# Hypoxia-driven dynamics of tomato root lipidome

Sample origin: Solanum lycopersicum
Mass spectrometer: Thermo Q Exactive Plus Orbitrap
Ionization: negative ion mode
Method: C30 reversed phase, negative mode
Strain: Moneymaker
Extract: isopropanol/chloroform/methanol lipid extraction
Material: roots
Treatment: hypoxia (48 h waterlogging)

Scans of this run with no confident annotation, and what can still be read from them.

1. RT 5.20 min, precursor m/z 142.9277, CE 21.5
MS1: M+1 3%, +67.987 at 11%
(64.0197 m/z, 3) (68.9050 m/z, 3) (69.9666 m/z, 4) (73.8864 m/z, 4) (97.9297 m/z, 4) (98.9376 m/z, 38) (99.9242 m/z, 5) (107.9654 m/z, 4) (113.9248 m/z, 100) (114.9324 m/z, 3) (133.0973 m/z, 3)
Reads as inorganic or metal-containing ion.

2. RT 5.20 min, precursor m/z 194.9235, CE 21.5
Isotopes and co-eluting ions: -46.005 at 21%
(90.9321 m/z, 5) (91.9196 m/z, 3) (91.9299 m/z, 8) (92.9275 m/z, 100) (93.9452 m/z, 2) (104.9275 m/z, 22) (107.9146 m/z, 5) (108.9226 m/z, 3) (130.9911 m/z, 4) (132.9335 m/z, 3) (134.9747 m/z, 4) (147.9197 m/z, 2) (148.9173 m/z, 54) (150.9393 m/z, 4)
Reads as inorganic or metal-containing ion.

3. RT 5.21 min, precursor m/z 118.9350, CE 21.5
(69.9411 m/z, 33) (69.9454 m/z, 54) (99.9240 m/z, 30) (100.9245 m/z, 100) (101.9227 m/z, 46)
Reads as inorganic or metal-containing ion. The spectrum may be mixed.
